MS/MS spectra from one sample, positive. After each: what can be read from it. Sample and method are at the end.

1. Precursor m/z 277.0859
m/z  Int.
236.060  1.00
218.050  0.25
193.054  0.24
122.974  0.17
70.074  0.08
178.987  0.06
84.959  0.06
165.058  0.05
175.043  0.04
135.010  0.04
Reads as calcium adduct ion (CaC12H17N2O3+). Eluted at 6.7 min.

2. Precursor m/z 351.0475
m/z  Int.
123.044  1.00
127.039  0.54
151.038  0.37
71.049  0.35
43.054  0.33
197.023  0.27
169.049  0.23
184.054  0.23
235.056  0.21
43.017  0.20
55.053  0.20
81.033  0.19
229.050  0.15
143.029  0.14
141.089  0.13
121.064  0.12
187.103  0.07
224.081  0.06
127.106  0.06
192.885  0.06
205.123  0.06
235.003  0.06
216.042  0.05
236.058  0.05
Best ion formula, uncertain: C17H12NaO7+. This scan alone may not settle the call. Eluted at 6.5 min.
Annotated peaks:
  81.033 C5H5O+
  123.044 C7H7O2+
  127.039 C6H7O3+
  151.038 C8H7O3+
  229.050 C13H9O4+

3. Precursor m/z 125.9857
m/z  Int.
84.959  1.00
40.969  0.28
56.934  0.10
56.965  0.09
Reads as inorganic or metal-containing ion. Eluted at 6.5 min.

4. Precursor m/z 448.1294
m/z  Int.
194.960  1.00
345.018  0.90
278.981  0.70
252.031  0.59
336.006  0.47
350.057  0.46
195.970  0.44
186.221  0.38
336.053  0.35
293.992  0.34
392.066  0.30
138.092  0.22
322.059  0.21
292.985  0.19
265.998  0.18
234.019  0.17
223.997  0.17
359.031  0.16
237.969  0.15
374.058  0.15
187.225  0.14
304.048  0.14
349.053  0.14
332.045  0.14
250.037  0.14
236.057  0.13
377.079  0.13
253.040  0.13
Losses from the precursor: C4H8 to 392.066. Small ions: 138.092 C8H12NO+. No confident formula. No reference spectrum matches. Eluted at 6.7 min.

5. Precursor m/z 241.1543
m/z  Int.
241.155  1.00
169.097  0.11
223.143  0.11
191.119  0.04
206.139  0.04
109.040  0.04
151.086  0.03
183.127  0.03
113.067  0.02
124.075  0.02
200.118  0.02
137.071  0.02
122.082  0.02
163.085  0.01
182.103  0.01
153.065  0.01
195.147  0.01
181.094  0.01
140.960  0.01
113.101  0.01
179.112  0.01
Likely formula C12H20N2O3 ([M+H]+, ion C12H21N2O3+). Class: Diazines. This scan alone may not settle the call. Eluted at 6.5 min.
Annotated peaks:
  109.040 C5H5N2O+
  124.075 C7H10NO+
  137.071 C7H9N2O+
  151.086 C8H11N2O+
  153.065 C7H9N2O2+
  169.097 C8H13N2O2+
  223.143 C12H19N2O2+
  241.155 precursor
Possible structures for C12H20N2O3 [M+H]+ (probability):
  17% Neohydroxyaspergillic Acid, CC(C)Cc1ncc(C(O)C(C)C)n(O)c1=O
  15% CCC(C)(O)c1cnc(CC(C)C)c(=O)n1O
  68% something else

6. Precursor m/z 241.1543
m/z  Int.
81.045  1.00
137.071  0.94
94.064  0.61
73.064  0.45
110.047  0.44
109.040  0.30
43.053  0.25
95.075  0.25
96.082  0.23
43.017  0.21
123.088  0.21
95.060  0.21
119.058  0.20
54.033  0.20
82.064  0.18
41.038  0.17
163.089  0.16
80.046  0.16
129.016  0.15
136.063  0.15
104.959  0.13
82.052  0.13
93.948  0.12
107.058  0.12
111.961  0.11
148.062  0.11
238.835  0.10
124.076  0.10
Likely formula C12H20N2O3 ([M+H]+, ion C12H21N2O3+). Class: Diazines. Eluted at 6.5 min.
Annotated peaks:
  41.038 C3H5+
  43.053 C3H7+
  54.033 C3H4N+
  73.064 C4H9O+
  81.045 C4H5N2+
  82.064 C5H8N+
  94.064 C6H8N+
  95.060 C5H7N2+
  109.040 C5H5N2O+
  110.047 C5H6N2O+•
  124.076 C7H10NO+
  136.063 C7H8N2O+•
  137.071 C7H9N2O+
Possible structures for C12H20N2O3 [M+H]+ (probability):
  23% CCC(C)(O)c1cnc(CC(C)C)c(=O)n1O
  19% Neohydroxyaspergillic Acid, CC(C)Cc1ncc(C(O)C(C)C)n(O)c1=O
  58% something else

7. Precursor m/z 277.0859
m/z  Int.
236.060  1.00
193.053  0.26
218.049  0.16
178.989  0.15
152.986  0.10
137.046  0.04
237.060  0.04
Reads as calcium adduct ion (CaC12H17N2O3+). Eluted at 6.5 min.

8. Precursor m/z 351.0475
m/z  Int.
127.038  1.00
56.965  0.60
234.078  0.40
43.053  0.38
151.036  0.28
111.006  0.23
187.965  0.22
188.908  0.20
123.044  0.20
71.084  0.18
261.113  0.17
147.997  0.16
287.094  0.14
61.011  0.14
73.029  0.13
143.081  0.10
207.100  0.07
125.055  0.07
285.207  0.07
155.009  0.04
Best ion formula, uncertain: C17H12NaO7+. This scan alone may not settle the call. Eluted at 6.5 min.

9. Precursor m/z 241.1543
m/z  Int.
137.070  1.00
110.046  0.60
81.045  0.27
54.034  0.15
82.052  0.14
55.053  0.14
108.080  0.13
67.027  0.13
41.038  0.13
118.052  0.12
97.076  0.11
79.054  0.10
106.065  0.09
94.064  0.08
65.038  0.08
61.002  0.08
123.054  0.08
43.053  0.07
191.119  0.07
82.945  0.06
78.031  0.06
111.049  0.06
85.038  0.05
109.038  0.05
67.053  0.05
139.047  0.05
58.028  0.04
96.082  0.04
Likely formula C12H20N2O3 ([M+H]+, ion C12H21N2O3+). Class: Diazines. Eluted at 6.5 min.
Annotated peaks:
  41.038 C3H5+
  54.034 C3H4N+
  55.053 C4H7+
  58.028 C2H4NO+
  65.038 C5H5+
  67.053 C5H7+
  79.054 C6H7+
  81.045 C4H5N2+
  94.064 C6H8N+
  96.082 C6H10N+
  97.076 C5H9N2+
  106.065 C7H8N+
  108.080 C7H10N+
  118.052 C7H6N2+•
  123.054 C6H7N2O+
  137.070 C7H9N2O+
Possible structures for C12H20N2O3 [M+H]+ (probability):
  23% CCC(C)(O)c1cnc(CC(C)C)c(=O)n1O
  19% Neohydroxyaspergillic Acid, CC(C)Cc1ncc(C(O)C(C)C)n(O)c1=O
  58% something else

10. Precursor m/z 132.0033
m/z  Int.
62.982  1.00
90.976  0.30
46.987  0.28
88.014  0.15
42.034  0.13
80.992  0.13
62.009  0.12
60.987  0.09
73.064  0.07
Reads as inorganic or metal-containing ion. Eluted at 6.5 min.

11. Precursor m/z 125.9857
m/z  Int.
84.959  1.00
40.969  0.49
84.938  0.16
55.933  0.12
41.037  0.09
Reads as inorganic or metal-containing ion. Eluted at 6.5 min.

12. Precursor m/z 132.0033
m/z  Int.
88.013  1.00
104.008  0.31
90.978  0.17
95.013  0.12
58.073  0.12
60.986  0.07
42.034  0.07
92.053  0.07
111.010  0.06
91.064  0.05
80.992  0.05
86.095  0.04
Reads as inorganic or metal-containing ion. This scan alone may not settle the call. Eluted at 6.6 min.

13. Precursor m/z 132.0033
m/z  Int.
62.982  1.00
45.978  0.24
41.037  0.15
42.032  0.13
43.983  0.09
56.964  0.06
Reads as inorganic or metal-containing ion. Eluted at 6.5 min.

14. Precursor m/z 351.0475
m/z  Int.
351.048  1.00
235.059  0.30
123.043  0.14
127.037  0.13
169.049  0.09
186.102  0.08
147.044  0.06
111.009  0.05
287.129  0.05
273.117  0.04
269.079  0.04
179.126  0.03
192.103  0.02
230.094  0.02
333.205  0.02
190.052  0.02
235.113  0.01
Best ion formula, uncertain: C17H12NaO7+. This scan alone may not settle the call. Eluted at 6.5 min.

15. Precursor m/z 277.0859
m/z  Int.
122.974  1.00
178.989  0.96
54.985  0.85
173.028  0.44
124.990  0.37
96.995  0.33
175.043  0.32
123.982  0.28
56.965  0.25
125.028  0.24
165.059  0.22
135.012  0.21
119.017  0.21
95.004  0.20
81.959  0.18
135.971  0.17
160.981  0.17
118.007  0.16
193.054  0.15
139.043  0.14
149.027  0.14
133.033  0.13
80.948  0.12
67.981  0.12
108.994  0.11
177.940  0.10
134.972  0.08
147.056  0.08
Reads as calcium adduct ion (CaC12H17N2O3+). Eluted at 6.5 min.

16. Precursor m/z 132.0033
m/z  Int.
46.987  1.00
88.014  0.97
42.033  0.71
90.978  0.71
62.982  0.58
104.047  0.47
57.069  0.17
Reads as inorganic or metal-containing ion. Eluted at 6.6 min.

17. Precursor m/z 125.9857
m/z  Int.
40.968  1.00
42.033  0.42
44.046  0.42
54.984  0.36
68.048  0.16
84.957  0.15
Reads as inorganic or metal-containing ion. This scan alone may not settle the call. Eluted at 6.5 min.

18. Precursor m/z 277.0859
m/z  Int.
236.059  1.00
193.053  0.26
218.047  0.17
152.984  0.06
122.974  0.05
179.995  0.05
Reads as calcium adduct ion (CaC12H17N2O3+). Eluted at 6.6 min.

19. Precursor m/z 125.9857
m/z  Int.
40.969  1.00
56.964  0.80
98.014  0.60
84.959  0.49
Reads as inorganic or metal-containing ion. Eluted at 6.5 min.

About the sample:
Organism: Aspergillus section Flavi
MS platform: Agilent Quadrupole Time-of-Flight LC/MS
Preparation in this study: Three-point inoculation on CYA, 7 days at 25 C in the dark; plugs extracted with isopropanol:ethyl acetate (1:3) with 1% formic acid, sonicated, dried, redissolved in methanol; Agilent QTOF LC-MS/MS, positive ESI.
Medium: Czapek yeast agar (CYA)
Material: agar culture plugs
Extract: isopropanol:ethyl acetate (1:3) with 1% formic acid
Time: 7 days
Project: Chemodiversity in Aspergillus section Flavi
